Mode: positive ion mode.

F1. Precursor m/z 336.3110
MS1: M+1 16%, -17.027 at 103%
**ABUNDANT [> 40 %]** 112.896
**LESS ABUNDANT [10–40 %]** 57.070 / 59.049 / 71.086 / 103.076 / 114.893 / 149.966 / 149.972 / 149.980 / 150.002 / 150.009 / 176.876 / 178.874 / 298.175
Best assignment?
C18H42NO4+; most likely C18H38O4 as [M+NH4]+. No structure assigned. Much of the strong signal is not assigned to this ion. RT 19.1 min. Energy setting: 35.

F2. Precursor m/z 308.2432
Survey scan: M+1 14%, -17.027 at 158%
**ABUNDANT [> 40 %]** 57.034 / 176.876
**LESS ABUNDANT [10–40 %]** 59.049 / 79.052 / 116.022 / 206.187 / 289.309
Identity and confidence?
Tentative composition C15H34NO5+. This ion alone may not settle the call. RT 19.1 min. Energy setting: 35.

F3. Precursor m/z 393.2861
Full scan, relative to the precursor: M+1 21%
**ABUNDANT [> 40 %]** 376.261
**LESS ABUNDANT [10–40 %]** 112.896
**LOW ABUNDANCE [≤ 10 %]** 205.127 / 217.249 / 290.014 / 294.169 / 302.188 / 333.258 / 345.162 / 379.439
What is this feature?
Tentative composition C21H37N4O3+. A better scan would help confirm this. Confidence 0.87. RT 19.5 min. Energy setting: 35.
Assigned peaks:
  376.261 C21H34N3O3+ loss of NH3

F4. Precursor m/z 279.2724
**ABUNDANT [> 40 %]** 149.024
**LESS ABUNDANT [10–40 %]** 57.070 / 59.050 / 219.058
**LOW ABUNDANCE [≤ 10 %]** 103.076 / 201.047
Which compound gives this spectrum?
The ion is C15H36NO3+. The selected precursor is its M+1 isotope peak. The spectrum may be mixed. RT 19.5 min. Energy setting: 35.

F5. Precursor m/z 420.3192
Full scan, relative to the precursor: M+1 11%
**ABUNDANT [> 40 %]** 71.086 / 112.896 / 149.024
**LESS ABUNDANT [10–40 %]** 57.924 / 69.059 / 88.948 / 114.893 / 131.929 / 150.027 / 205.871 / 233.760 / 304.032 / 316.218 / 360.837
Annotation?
The ion is C26H43O4+. The selected precursor is its M+1 isotope peak. RT 19.5 min. Energy setting: 35.

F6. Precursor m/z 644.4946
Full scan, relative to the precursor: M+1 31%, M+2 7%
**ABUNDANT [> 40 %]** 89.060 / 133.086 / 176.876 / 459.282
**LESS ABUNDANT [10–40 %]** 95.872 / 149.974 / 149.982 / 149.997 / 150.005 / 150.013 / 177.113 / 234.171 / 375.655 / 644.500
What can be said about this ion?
C32H70NO11+; most likely C32H66O11 as [M+NH4]+. No structure assigned. RT 19.6 min. Energy setting: 35.

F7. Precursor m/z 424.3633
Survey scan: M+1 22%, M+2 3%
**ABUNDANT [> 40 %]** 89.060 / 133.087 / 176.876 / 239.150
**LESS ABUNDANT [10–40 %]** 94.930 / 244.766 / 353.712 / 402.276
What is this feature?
Tentatively Laureth-5, CCCCCCCCCCCCOCCOCCOCCOCCOCCO or a related isomer (C22H46O6, [M+NH4]+). Class: Organooxygen compounds. Confidence 0.66. RT 19.7 min. Energy setting: 35.
Ranked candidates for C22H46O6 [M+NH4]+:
  0.66 Laureth-5, CCCCCCCCCCCCOCCOCCOCCOCCOCCO
  0.06 CCCCCCCCCCC(C)OCCOCCOCCOCCOCCO
  0.28 other
Assigned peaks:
  239.150 C10H23O6+

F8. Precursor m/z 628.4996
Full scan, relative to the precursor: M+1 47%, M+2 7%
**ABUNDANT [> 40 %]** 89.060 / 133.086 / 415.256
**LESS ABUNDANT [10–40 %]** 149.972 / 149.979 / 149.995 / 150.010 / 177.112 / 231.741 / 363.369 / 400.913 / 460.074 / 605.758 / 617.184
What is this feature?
Tentative composition C32H70NO10+. A better scan would help confirm this. Confidence 0.73. RT 19.7 min. Energy setting: 35.
Ranked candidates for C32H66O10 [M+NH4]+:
  0.22 CCCCCCCCCCCCCCOCCOCCOCCOCCOCCOCCOCCOCCOCCO
  0.78 other
Assigned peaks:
  89.060 C4H9O2+
  133.086 C6H13O3+
  177.112 C8H17O4+
  415.256 C18H39O10+

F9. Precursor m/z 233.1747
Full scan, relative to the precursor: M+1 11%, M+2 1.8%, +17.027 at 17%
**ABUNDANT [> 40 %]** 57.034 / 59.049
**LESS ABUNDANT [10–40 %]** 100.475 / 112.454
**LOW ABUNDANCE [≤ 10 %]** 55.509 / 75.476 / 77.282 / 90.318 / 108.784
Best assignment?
The ion is C12H25O4+. Confidence 0.99. RT 19.7 min. Energy setting: 35.
Assigned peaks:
  57.034 C3H5O+
  59.049 C3H7O+

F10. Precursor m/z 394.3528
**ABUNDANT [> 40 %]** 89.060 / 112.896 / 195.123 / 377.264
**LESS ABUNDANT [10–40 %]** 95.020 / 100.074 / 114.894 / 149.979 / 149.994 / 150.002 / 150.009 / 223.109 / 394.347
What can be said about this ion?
C21H48NO5+; most likely C21H44O5 as [M+NH4]+. No structure assigned. Much of the strong signal is not assigned to this ion. The spectrum may be mixed. RT 19.7 min. Energy setting: 35.

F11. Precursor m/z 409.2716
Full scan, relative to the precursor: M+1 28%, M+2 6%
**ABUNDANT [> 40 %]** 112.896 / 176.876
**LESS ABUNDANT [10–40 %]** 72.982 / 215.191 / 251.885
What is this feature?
The ion is C22H42KO4+. This ion alone may not settle the call. Much of the strong signal is not assigned to this ion. RT 19.7 min. Energy setting: 35.

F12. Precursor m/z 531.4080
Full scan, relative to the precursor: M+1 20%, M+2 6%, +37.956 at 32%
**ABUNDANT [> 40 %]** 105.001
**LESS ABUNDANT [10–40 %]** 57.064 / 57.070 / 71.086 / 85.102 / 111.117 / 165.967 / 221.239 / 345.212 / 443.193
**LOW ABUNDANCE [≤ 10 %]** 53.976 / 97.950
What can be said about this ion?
Likely CCCCCCCCCCCCOC(=O)CCSCCC(=O)OCCCCCCC(O)CCCCC or a close isomer (C30H58O5S, [M+H]+). Confidence 0.80. RT 19.8 min. Energy setting: 35.
Ranked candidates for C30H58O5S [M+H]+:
  0.30 Didodecyl 3,3'-sulphinylbispropionate, CCCCCCCCCCCCOC(=O)CC[S+]([O-])CCC(=O)OCCCCCCCCCCCC
  0.05 CCCCCCCCCCCCOC(=O)CCSCCC(=O)OCCCCCCC(O)CCCCC
  0.04 CCCCCCCCCCCCOC(=O)CCSCC(O)C(=O)OCCCCCCCCCCCC
  0.03 CC(C)CCCCCCCCCOC(=O)CC[S+]([O-])CCC(=O)OCCCCCCCCCC(C)C (in silico)
  0.03 CCCCCCCCCCCCOC(=O)CCSCCC(=O)OCCCCCCCCCCCCO (in silico)
  0.55 other
Assigned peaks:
  57.070 C4H9+
  71.086 C5H11+
  85.102 C6H13+
  105.001 C3H5O2S+
  111.117 C8H15+
  345.212 C18H33O4S+

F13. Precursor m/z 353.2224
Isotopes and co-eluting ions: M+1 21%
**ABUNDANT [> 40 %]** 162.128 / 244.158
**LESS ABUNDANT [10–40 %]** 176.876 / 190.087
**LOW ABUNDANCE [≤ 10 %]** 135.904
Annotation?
Tentative composition C22H29N2O2+. Confidence 0.86. RT 19.8 min. Energy setting: 35.
Assigned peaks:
  162.128 C11H16N+
  190.087 C11H12NO2+
  244.158 C15H20N2O+•

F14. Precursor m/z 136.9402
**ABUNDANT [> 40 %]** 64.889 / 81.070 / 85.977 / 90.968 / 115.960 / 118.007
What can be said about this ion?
Reads as inorganic or metal-containing ion. Confidence 0.65. RT 19.9 min. Energy setting: 35.

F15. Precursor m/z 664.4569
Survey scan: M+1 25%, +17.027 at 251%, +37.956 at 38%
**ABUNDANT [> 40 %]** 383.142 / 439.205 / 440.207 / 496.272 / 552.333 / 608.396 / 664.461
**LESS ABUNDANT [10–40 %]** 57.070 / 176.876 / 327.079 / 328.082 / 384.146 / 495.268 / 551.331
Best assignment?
The ion is C42H64O4P+. The selected precursor is its M+1 isotope peak. RT 20.0 min. Energy setting: 35.

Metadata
Source: Vibrio cholerae
MS platform: Thermo Fusion Orbitrap
Strain: N16961 background
Material: bacterial cells
Method: hilic pos
Sample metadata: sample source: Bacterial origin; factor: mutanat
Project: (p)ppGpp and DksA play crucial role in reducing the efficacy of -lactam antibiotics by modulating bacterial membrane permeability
